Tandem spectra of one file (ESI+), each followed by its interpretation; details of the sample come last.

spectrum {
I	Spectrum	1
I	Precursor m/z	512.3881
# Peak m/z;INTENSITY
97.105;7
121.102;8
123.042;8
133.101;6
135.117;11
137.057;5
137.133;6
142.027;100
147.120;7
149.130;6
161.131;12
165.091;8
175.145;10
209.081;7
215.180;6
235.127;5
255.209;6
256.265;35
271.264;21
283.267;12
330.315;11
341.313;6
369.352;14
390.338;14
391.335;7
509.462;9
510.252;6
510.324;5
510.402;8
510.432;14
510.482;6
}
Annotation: Fragments with one fitting formula: 165.091 C10H13O2+, 137.133 C10H17+, 135.117 C10H15+. No confident formula. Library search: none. RT = 438 s

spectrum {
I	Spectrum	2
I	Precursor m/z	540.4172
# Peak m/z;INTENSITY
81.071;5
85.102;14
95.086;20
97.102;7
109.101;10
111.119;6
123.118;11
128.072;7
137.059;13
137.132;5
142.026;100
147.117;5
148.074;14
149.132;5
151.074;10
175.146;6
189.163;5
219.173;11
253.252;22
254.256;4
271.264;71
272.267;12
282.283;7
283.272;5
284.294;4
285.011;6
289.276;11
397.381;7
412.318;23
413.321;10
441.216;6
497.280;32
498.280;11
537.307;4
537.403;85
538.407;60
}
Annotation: Tentative composition C31H59NO4P+. A better scan would help confirm this. RT = 440 s

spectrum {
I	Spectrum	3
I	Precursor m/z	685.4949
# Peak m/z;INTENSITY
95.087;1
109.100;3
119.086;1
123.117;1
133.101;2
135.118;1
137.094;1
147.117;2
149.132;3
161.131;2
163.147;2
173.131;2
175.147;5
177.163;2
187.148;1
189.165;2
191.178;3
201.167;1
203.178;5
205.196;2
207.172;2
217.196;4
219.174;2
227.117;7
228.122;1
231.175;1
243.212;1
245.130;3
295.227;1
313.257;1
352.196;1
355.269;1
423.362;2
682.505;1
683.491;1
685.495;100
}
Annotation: Fragments with one fitting formula: 147.117 C11H15+, 133.101 C10H13+, 123.117 C9H15+, 119.086 C9H11+. No confident formula. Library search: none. RT = 441 s
